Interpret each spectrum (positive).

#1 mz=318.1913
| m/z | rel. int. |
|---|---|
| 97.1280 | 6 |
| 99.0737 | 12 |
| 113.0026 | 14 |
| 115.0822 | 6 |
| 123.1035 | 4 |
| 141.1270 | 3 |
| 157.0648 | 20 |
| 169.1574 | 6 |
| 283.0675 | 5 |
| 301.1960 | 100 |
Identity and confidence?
The ion is C15H28NO6+. A better scan would help confirm this. Much of the strong signal is not assigned to this ion. It comes off at 4.0 min.

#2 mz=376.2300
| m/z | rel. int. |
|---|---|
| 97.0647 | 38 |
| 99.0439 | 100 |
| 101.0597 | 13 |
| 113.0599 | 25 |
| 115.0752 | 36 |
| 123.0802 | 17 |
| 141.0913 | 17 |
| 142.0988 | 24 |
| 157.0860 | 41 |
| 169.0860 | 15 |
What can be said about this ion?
Tentative formulas, best first: C16H35NNaO7+ (91% of fragment height). If right, neutral C16H35NO7, [M+Na]+. Under C16H35NNaO7+: assigned ions: 169.0860 C9H13O3+, 157.0860 C8H13O3+, 141.0913 C8H13O2+, 123.0802 C8H11O+, 115.0752 C6H11O2+, 113.0599 C6H9O2+, 101.0597 C5H9O2+, 99.0439 C5H7O2+, 97.0647 C6H9O+. It comes off at 3.8 min.

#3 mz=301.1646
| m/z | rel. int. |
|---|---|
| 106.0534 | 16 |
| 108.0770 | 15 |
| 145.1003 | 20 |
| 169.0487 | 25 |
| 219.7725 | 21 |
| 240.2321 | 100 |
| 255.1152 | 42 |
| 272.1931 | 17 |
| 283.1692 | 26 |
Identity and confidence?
Ion formula probably C15H25O6+. This ion alone may not settle the call. It comes off at 3.8 min.

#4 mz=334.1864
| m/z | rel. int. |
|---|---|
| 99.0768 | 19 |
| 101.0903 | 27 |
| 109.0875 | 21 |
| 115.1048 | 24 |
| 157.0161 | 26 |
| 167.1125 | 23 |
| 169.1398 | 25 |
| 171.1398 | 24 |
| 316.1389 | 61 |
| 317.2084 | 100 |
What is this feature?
The ion is C15H28NO7+. A better scan would help confirm this. It comes off at 3.7 min.

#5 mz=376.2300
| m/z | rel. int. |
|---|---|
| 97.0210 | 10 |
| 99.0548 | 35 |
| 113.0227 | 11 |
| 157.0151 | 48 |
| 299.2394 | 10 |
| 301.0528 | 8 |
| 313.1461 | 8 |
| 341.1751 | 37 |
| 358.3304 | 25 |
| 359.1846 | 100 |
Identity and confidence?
By mass alone: 113.0227 C5H5O3+, 99.0548 C4H7N2O+. It comes off at 3.8 min.

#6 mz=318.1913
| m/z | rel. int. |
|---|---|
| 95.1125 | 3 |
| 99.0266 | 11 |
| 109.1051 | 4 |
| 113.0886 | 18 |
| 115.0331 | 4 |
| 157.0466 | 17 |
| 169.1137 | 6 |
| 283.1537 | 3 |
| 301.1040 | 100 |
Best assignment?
Ion formula probably C15H28NO6+. A better scan would help confirm this. Much of the strong signal is not assigned to this ion. It comes off at 3.8 min.

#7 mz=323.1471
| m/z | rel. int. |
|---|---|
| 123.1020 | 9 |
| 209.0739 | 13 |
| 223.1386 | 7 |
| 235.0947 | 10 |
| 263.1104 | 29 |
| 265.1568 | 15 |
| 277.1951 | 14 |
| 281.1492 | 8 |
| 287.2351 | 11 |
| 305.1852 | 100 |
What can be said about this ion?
Ion formula probably C15H24NaO6+. This ion alone may not settle the call. It comes off at 3.8 min.

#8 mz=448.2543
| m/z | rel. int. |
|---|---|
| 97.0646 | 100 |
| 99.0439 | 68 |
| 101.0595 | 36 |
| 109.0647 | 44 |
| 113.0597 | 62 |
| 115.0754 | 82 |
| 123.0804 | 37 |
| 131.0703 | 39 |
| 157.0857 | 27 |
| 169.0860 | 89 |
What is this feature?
Ion formula probably C21H38NO9+. It comes off at 3.9 min.
Peak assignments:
m/z 97.0646 C6H9O+
m/z 99.0439 C5H7O2+
m/z 101.0595 C5H9O2+
m/z 109.0647 C7H9O+
m/z 113.0597 C6H9O2+
m/z 115.0754 C6H11O2+
m/z 123.0804 C8H11O+
m/z 131.0703 C6H11O3+
m/z 157.0857 C8H13O3+
m/z 169.0860 C9H13O3+

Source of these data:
Acquired on: LTQ Velos ETD
Sample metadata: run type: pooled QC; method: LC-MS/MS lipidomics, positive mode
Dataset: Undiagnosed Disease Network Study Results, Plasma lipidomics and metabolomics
